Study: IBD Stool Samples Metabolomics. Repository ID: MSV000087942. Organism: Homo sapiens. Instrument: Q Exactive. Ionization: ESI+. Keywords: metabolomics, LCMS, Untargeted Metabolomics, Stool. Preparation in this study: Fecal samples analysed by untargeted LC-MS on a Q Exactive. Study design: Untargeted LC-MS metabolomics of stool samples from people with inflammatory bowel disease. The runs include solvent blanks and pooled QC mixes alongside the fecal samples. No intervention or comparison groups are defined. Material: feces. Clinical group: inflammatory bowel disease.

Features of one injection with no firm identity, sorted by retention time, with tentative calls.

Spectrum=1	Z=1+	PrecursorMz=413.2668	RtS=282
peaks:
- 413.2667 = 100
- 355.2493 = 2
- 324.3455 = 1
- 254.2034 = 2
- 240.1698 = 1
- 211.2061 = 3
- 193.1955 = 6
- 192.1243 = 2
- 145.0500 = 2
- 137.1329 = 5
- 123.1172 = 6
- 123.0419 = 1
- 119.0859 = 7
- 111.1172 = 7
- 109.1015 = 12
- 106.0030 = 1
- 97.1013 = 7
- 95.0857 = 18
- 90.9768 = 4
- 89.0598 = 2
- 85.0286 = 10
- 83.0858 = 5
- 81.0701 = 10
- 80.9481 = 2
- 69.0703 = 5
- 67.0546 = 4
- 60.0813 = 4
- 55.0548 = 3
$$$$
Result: Best ion formula, uncertain: C24H38NaO4+. The call may need more than this one scan.
Annotated peaks: m/z 413.2667 C24H38NaO4+ precursor; m/z 211.2061 C14H27O+; m/z 193.1955 C14H25+; m/z 145.0500 C6H9O4+; m/z 137.1329 C10H17+; m/z 123.1172 C9H15+; m/z 123.0419 C5H8NaO2+; m/z 119.0859 C9H11+; m/z 111.1172 C8H15+; m/z 109.1015 C8H13+; m/z 97.1013 C7H13+; m/z 95.0857 C7H11+; m/z 85.0286 C4H5O2+; m/z 83.0858 C6H11+; m/z 81.0701 C6H9+; m/z 69.0703 C5H9+; m/z 67.0546 C5H7+; m/z 55.0548 C4H7+

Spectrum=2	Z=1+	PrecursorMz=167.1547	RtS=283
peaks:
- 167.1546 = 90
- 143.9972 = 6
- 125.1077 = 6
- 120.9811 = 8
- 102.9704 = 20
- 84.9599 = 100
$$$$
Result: Best ion formula, uncertain: C10H19N2+. The call may need more than this one scan. Much of the strong signal is not assigned to this ion.

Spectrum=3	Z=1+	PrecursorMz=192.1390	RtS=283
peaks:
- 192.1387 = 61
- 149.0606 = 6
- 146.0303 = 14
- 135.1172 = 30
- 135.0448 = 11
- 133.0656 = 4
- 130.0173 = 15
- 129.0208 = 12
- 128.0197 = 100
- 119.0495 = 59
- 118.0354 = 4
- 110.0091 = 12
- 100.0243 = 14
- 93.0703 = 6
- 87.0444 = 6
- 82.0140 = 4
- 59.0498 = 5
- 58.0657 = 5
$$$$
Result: Best ion formula, uncertain: C12H18NO+. Much of the strong signal is not assigned to this ion.

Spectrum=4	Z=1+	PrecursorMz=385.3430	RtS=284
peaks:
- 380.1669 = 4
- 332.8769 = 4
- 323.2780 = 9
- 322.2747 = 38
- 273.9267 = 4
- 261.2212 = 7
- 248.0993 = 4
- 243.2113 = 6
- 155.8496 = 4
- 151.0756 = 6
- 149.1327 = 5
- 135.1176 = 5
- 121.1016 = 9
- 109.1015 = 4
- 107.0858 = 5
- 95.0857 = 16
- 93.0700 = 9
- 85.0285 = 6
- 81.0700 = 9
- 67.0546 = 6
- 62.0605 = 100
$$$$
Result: Composition C22H45N2O3+; not identified further. Class: Carboxylic acids and derivatives. This scan alone may not settle the call.
Annotated peaks: m/z 322.2747 C20H36NO2+ (loss of C2H9NO); m/z 151.0756 C9H11O2+; m/z 149.1327 C11H17+; m/z 135.1176 C10H15+; m/z 121.1016 C9H13+; m/z 109.1015 C8H13+; m/z 107.0858 C8H11+; m/z 95.0857 C7H11+; m/z 93.0700 C7H9+; m/z 85.0285 C4H5O2+; m/z 81.0700 C6H9+; m/z 67.0546 C5H7+; m/z 62.0605 C2H8NO+

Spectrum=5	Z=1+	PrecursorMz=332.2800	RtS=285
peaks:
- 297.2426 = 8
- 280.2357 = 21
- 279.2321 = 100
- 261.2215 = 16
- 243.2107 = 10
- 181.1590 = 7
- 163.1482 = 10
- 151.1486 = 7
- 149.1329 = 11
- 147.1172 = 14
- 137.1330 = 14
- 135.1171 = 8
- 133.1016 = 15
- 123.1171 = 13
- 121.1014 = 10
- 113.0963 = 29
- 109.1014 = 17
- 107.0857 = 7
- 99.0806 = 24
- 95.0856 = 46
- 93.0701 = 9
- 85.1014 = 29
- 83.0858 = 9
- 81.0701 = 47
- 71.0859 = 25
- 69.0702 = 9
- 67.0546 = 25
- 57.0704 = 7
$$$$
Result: Ion C18H38NO4+, likely [M+NH4]+ of C18H34O4; structure open.
Annotated peaks: m/z 297.2426 C18H33O3+ (loss of H2O + NH3); m/z 279.2321 C18H31O2+ (loss of 2 H2O + NH3); m/z 261.2215 C18H29O+ (loss of H9NO3); m/z 243.2107 C18H27+ (loss of H11NO4); m/z 181.1590 C12H21O+; m/z 163.1482 C12H19+; m/z 151.1486 C11H19+; m/z 149.1329 C11H17+; m/z 147.1172 C11H15+; m/z 137.1330 C10H17+; m/z 135.1171 C10H15+; m/z 133.1016 C10H13+; m/z 123.1171 C9H15+; m/z 121.1014 C9H13+; m/z 113.0963 C7H13O+; m/z 109.1014 C8H13+; m/z 107.0857 C8H11+; m/z 99.0806 C6H11O+; m/z 95.0856 C7H11+; m/z 93.0701 C7H9+; m/z 85.1014 C6H13+; m/z 83.0858 C6H11+; m/z 81.0701 C6H9+; m/z 71.0859 C5H11+; m/z 69.0702 C5H9+; m/z 67.0546 C5H7+; m/z 57.0704 C4H9+

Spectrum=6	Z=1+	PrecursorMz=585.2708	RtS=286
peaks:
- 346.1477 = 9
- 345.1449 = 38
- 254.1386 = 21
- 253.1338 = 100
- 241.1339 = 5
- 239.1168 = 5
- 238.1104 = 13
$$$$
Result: Ion C33H37N4O6+, likely [M+H]+ of C33H36N4O6; structure open. Class: Tetrapyrroles and derivatives.
Structure candidates for C33H36N4O6 [M+H]+, most likely first: C=CC1=C(C)C(=Cc2[nH]c(Cc3[nH]c(C=C4NC(=O)C(C)=C4CCC(=O)O)c(CCC(=O)O)c3C)c(C)c2C=C)NC1=O, p=0.14; C=CC1=C(C)C(=O)NC1=Cc1[nH]c(Cc2[nH]c(C=C3NC(=O)C(C)=C3CCC(=O)O)c(CCC(=O)O)c2C)c(C=C)c1C, p=0.07; C=C=c1c(C)c(O)[nH]c1=Cc1[nH]c(Cc2[nH]c(C=c3[nH]c(O)c(C)c3=CCC(=O)O)c(CCC(=O)O)c2C)c(C)c1C=C, p=0.04; none of these, p=0.75
Annotated peaks: m/z 345.1449 C18H21N2O5+; m/z 253.1338 C16H17N2O+; m/z 241.1339 C15H17N2O+; m/z 238.1104 C15H14N2O+•

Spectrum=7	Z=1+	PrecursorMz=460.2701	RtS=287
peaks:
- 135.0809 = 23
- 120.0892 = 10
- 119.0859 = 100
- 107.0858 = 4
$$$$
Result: Formula candidates: C26H38NO6+, score 0.88. Assuming C26H38NO6+: fragment formulas: 135.0809 C9H11O+, 119.0859 C9H11+, 107.0858 C8H11+. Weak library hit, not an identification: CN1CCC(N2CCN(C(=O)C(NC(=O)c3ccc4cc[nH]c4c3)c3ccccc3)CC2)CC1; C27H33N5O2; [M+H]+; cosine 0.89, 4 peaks.

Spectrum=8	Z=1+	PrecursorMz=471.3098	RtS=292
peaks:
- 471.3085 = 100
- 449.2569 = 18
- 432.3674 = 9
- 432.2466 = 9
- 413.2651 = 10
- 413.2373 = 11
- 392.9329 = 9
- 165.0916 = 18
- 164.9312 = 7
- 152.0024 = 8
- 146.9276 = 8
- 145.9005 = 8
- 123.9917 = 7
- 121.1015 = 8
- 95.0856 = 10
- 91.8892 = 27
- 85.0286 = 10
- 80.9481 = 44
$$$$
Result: Best ion formula, uncertain: C27H44NaO5+. This scan alone may not settle the call.

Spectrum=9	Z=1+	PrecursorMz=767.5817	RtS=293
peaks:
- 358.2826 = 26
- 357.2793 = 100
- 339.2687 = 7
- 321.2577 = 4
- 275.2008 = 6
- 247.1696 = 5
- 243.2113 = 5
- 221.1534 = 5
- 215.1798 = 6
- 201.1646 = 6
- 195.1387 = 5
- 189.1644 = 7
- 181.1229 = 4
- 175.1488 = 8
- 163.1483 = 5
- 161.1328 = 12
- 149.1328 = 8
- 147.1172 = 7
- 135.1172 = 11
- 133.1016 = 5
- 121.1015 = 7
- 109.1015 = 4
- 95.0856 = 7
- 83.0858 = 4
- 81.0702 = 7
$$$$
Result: Best ion formula, uncertain: C48H79O7+.
Annotated peaks: m/z 357.2793 C24H37O2+; m/z 339.2687 C24H35O+; m/z 321.2577 C24H33+; m/z 275.2008 C18H27O2+; m/z 247.1696 C16H23O2+; m/z 243.2113 C18H27+; m/z 221.1534 C14H21O2+; m/z 215.1798 C16H23+; m/z 201.1646 C15H21+; m/z 195.1387 C12H19O2+; m/z 189.1644 C14H21+; m/z 181.1229 C11H17O2+; m/z 175.1488 C13H19+; m/z 163.1483 C12H19+; m/z 161.1328 C12H17+; m/z 149.1328 C11H17+; m/z 147.1172 C11H15+; m/z 135.1172 C10H15+; m/z 133.1016 C10H13+; m/z 121.1015 C9H13+; m/z 109.1015 C8H13+; m/z 95.0856 C7H11+; m/z 83.0858 C6H11+; m/z 81.0702 C6H9+

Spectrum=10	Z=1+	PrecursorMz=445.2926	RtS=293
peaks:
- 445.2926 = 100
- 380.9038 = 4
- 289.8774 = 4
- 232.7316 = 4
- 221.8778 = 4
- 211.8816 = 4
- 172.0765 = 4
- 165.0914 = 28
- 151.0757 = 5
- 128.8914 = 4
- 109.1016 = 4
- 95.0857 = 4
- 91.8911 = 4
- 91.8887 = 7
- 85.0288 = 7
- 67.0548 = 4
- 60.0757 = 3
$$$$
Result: Best ion formula, uncertain: C25H42NaO5+. This ion alone may not settle the call.
Annotated peaks: m/z 445.2926 C25H42NaO5+ precursor; m/z 165.0914 C10H13O2+; m/z 151.0757 C9H11O2+; m/z 109.1016 C8H13+; m/z 95.0857 C7H11+; m/z 85.0288 C4H5O2+; m/z 67.0548 C5H7+

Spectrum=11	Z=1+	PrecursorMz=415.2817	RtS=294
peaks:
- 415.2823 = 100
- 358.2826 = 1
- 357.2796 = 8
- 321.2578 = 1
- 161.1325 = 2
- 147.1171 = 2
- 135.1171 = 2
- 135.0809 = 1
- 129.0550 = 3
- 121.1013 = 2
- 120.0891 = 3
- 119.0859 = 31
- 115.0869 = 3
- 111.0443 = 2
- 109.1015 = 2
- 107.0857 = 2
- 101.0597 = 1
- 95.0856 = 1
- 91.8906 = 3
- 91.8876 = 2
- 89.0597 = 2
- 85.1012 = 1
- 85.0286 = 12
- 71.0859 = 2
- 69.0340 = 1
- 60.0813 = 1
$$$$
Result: [M+Na]+ of C24H40O4; probably Hyodeoxycholic acid, CC(CCC(=O)O)C1CCC2C3CC(O)C4CC(O)CCC4(C)C3CCC12C or a near isomer. This scan alone may not settle the call.
Structure candidates for C24H40O4 [M+Na]+, most likely first: Deoxycholic acid, CC(CCC(=O)O)C1CCC2C3CCC4CC(O)CCC4(C)C3CC(O)C12C, p=0.17; Hyodeoxycholic acid, CC(CCC(=O)O)C1CCC2C3CC(O)C4CC(O)CCC4(C)C3CCC12C, p=0.08; CC(CCC(=O)O)C1CCC2C3CCC4CC(O)CCC4(C)C3C(O)CC12C, p=0.08; 11beta,12beta-Dihydroxy-5beta-cholan-24-oic Acid, CC(CCC(=O)O)C1CCC2C3CCC4CCCCC4(C)C3C(O)C(O)C12C, p=0.07; ChenoDeoxyCholic acid, CC(CCC(=O)O)C1CCC2C3C(O)CC4CC(O)CCC4(C)C3CCC12C, p=0.06; none of these, p=0.54
Annotated peaks: m/z 415.2823 C24H40NaO4+ precursor; m/z 357.2796 C24H37O2+ (loss of H3NaO2); m/z 321.2578 C24H33+ (loss of H7NaO4); m/z 161.1325 C12H17+; m/z 147.1171 C11H15+; m/z 135.1171 C10H15+; m/z 135.0809 C9H11O+; m/z 129.0550 C6H9O3+; m/z 121.1013 C9H13+; m/z 119.0859 C9H11+; m/z 111.0443 C6H7O2+; m/z 109.1015 C8H13+; m/z 107.0857 C8H11+; m/z 101.0597 C5H9O2+; m/z 95.0856 C7H11+; m/z 85.1012 C6H13+; m/z 85.0286 C4H5O2+; m/z 71.0859 C5H11+; m/z 69.0340 C4H5O+

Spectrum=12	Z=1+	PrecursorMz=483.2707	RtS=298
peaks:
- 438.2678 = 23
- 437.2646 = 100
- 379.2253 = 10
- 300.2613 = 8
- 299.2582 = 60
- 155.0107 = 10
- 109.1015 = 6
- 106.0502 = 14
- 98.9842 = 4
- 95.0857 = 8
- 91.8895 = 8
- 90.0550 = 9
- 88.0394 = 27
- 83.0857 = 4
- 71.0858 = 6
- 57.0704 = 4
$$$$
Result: Neutral losses: CH2O2 to 437.2646. Formula candidates: C24H39N2O8+, score 0.85. Assuming C24H39N2O8+: main product ions: 437.2646 C23H37N2O6+, 299.2582 C18H35O3+, 109.1015 C8H13+, 106.0502 C3H8NO3+, 95.0857 C7H11+, 90.0550 C3H8NO2+, 88.0394 C3H6NO2+, 83.0857 C6H11+, 71.0858 C5H11+, 57.0704 C4H9+. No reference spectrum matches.

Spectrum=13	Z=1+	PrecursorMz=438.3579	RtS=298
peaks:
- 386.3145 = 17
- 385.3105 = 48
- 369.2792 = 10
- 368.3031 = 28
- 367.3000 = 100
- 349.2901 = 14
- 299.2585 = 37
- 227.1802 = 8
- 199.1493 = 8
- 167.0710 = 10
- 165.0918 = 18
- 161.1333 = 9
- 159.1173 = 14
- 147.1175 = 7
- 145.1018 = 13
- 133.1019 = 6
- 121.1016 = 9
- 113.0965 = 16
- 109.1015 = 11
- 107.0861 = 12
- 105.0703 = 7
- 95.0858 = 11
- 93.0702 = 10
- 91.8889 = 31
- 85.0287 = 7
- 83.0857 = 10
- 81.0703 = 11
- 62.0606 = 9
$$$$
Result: Ion C26H48NO4+, likely [M+NH4]+ of C26H44O4; structure open. Class: Steroids and steroid derivatives.
Structure candidates for C26H44O4 [M+NH4]+, most likely first: CCC(=O)CCC(C)C1CCC2C3C(O)CC4CC(O)CCC4(C)C3CC(O)C12C, p=0.05; CC(=O)CCCC(C)C1CCC2C3C(O)CC4CC(O)CCC4(C)C3CC(O)C12C (in silico), p=0.03; CC(C=O)CC(C)C1CCC2C3C(O)C(C)C4CC(O)CCC4(C)C3CC(O)C12C, p=0.03; none of these, p=0.89
Annotated peaks: m/z 385.3105 C26H41O2+ (loss of 2 H2O + NH3); m/z 367.3000 C26H39O+ (loss of H9NO3); m/z 349.2901 C26H37+ (loss of H11NO4); m/z 299.2585 C18H35O3+; m/z 227.1802 C17H23+; m/z 199.1493 C15H19+; m/z 167.0710 C9H11O3+; m/z 165.0918 C10H13O2+; m/z 161.1333 C12H17+; m/z 159.1173 C12H15+; m/z 147.1175 C11H15+; m/z 145.1018 C11H13+; m/z 133.1019 C10H13+; m/z 121.1016 C9H13+; m/z 113.0965 C7H13O+; m/z 109.1015 C8H13+; m/z 107.0861 C8H11+; m/z 105.0703 C8H9+; m/z 95.0858 C7H11+; m/z 93.0702 C7H9+; m/z 85.0287 C4H5O2+; m/z 83.0857 C6H11+; m/z 81.0703 C6H9+

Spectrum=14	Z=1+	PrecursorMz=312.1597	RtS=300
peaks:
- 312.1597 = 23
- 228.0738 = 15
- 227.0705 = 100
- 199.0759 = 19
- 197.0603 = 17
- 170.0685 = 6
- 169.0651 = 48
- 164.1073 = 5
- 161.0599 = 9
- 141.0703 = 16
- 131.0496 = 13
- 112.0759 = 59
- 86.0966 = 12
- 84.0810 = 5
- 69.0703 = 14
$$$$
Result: Likely Piperettine, O=C(C=CC=CC=Cc1ccc2c(c1)OCO2)N1CCCCC1 (C19H21NO3, [M+H]+). Class: Benzodioxoles.
Structure candidates for C19H21NO3 [M+H]+, most likely first: Piperettine, O=C(C=CC=CC=Cc1ccc2c(c1)OCO2)N1CCCCC1, p=0.72; none of these, p=0.28
Annotated peaks: m/z 312.1597 C19H22NO3+ precursor; m/z 227.0705 C14H11O3+ from *C(=O)C=CC=CC=Cc1ccc2c(c1)OCO2; m/z 199.0759 C13H11O2+ from *C=CC=CC=Cc1ccc2c(c1)OCO2; m/z 197.0603 C13H9O2+; m/z 169.0651 C12H9O+; m/z 164.1073 C10H14NO+ from *C=CC=CC(=O)N1CCCCC1; m/z 161.0599 C10H9O2+; m/z 141.0703 C11H9+; m/z 131.0496 C9H7O+; m/z 112.0759 C6H10NO+ from *C(=O)N1CCCCC1; m/z 86.0966 C5H12N+ from *N1CCCCC1; m/z 84.0810 C5H10N+ tetrahydropyridinium (piperidine type); m/z 69.0703 C5H9+

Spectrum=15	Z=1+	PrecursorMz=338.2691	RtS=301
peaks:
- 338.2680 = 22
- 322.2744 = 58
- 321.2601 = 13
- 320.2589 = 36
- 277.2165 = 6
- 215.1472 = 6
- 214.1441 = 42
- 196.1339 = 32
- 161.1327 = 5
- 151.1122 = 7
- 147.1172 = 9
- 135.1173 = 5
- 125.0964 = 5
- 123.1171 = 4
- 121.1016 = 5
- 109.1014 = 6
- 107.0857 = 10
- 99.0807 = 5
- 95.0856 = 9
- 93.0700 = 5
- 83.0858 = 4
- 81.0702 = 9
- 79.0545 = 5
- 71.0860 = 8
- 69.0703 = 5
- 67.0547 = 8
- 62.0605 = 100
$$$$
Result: A weak lead: NAE 18:3;O, C20H35NO3, [M+H]+.
Annotated peaks: m/z 338.2680 C20H36NO3+ precursor; m/z 320.2589 C20H34NO2+ (loss of H2O); m/z 277.2165 C18H29O2+ (loss of C2H7NO); m/z 214.1441 C11H20NO3+; m/z 196.1339 C11H18NO2+; m/z 161.1327 C12H17+; m/z 151.1122 C10H15O+; m/z 147.1172 C11H15+; m/z 135.1173 C10H15+; m/z 125.0964 C8H13O+; m/z 123.1171 C9H15+; m/z 121.1016 C9H13+; m/z 109.1014 C8H13+; m/z 107.0857 C8H11+; m/z 99.0807 C6H11O+; m/z 95.0856 C7H11+; m/z 93.0700 C7H9+; m/z 83.0858 C6H11+; m/z 81.0702 C6H9+; m/z 79.0545 C6H7+; m/z 71.0860 C5H11+; m/z 69.0703 C5H9+; m/z 67.0547 C5H7+; m/z 62.0605 C2H8NO+

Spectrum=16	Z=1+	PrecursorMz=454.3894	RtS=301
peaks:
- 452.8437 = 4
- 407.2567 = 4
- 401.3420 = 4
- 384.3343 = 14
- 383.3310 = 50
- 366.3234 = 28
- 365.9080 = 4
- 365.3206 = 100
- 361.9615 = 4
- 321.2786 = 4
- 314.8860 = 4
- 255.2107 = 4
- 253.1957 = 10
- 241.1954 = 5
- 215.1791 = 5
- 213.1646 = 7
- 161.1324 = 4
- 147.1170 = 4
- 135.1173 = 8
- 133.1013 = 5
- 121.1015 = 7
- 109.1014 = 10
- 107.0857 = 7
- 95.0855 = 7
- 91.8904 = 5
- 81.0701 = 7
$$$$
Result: [M+NH4]+ of C27H48O4; probably 5beta-cholestane-3alpha,7alpha,12alpha,26-tetrol, CC(CO)CCCC(C)C1CCC2C3C(O)CC4CC(O)CCC4(C)C3CC(O)C12C or a near isomer. Class: Steroids and steroid derivatives.
Structure candidates for C27H48O4 [M+NH4]+, most likely first: Cholestane-3,7,12,25-tetrol, CC(CCCC(C)(C)O)C1CCC2C3C(O)CC4CC(O)CCC4(C)C3CC(O)C12C, p=0.11; 5beta-cholestane-3alpha,7alpha,12alpha,26-tetrol, CC(CO)CCCC(C)C1CCC2C3C(O)CC4CC(O)CCC4(C)C3CC(O)C12C, p=0.08; 5beta-cholestane-3alpha,7alpha,12alpha,24-tetrol, CC(C)C(O)CCC(C)C1CCC2C3C(O)CC4CC(O)CCC4(C)C3CC(O)C12C, p=0.05; 5beta-Cholestane-3alpha,7alpha,12alpha,23-tetrol, CC(C)CC(O)CC(C)C1CCC2C3C(O)CC4CC(O)CCC4(C)C3CC(O)C12C, p=0.03; none of these, p=0.73
Annotated peaks: m/z 401.3420 C27H45O2+ (loss of 2 H2O + NH3); m/z 383.3310 C27H43O+ (loss of H9NO3); m/z 365.3206 C27H41+ (loss of H11NO4); m/z 321.2786 C21H37O2+; m/z 241.1954 C18H25+; m/z 215.1791 C16H23+; m/z 213.1646 C16H21+; m/z 161.1324 C12H17+; m/z 147.1170 C11H15+; m/z 135.1173 C10H15+; m/z 133.1013 C10H13+; m/z 121.1015 C9H13+; m/z 109.1014 C8H13+; m/z 107.0857 C8H11+; m/z 95.0855 C7H11+; m/z 81.0701 C6H9+

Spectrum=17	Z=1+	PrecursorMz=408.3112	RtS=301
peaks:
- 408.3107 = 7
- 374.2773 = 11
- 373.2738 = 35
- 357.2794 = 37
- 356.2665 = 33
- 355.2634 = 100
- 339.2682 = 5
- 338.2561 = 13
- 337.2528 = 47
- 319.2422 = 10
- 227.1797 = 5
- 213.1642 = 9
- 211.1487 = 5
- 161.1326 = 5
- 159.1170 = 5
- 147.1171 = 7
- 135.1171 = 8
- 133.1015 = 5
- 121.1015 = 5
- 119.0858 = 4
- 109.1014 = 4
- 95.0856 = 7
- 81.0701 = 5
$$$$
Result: Tentatively 7alpha-hydroxy-3-oxo-5beta-cholan-24-oate, CC(CCC(=O)O)C1CCC2C3C(O)CC4CC(=O)CCC4(C)C3CCC12C or a related isomer (C24H38O4, [M+NH4]+).
Structure candidates for C24H38O4 [M+NH4]+, most likely first: 7alpha-hydroxy-3-oxo-5beta-cholan-24-oate, CC(CCC(=O)O)C1CCC2C3C(O)CC4CC(=O)CCC4(C)C3CCC12C, p=0.41; 12alpha-hydroxy-3-oxo-5beta-cholan-24-oate, CC(CCC(=O)O)C1CCC2C3CCC4CC(=O)CCC4(C)C3CC(O)C12C, p=0.24; 3beta-Hydroxy-11-oxo-5beta-cholan-24-oic Acid, CC(CCC(=O)O)C1CCC2C3CCC4CC(O)CCC4(C)C3C(=O)CC12C, p=0.06; CC(CCC(=O)O)C1CCC2C3CC(=O)C4CC(O)CCC4(C)C3CCC12C, p=0.05; none of these, p=0.24
Annotated peaks: m/z 408.3107 C24H42NO4+ precursor; m/z 373.2738 C24H37O3+ (loss of H2O + NH3); m/z 355.2634 C24H35O2+ (loss of 2 H2O + NH3); m/z 337.2528 C24H33O+ (loss of H9NO3); m/z 319.2422 C24H31+ (loss of H11NO4); m/z 213.1642 C16H21+; m/z 211.1487 C16H19+; m/z 161.1326 C12H17+; m/z 159.1170 C12H15+; m/z 147.1171 C11H15+; m/z 135.1171 C10H15+; m/z 133.1015 C10H13+; m/z 121.1015 C9H13+; m/z 119.0858 C9H11+; m/z 109.1014 C8H13+; m/z 95.0856 C7H11+; m/z 81.0701 C6H9+

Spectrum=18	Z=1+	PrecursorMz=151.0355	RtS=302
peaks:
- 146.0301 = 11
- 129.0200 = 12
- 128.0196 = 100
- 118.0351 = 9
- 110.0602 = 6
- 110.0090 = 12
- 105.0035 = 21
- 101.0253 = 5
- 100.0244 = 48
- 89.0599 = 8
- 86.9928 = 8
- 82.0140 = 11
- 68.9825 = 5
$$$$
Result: Probably not a sample metabolite as such: magnesium adduct ion, MgC5H7N2O2+.

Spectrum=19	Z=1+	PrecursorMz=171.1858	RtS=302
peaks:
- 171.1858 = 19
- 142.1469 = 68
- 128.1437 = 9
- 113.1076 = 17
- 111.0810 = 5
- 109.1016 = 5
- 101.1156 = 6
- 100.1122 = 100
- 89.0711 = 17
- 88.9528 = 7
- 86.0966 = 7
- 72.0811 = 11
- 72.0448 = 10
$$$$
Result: Ion C10H23N2+, likely [M+H]+ of C10H22N2; structure open.
Structure candidates for C10H22N2 [M+H]+, most likely first: N,N,N',N'-tetraethylethene-1,2-diamine, CCN(C=CN(CC)CC)CC, p=0.17; none of these, p=0.83
Annotated peaks: m/z 171.1858 C10H23N2+ precursor; m/z 128.1437 C8H18N+ (loss of C2H5N); m/z 113.1076 C6H13N2+ (loss of C4H10); m/z 100.1122 C6H14N+ (loss of C4H9N); m/z 86.0966 C5H12N+ (loss of C5H11N); m/z 72.0811 C4H10N+ (loss of C6H13N)
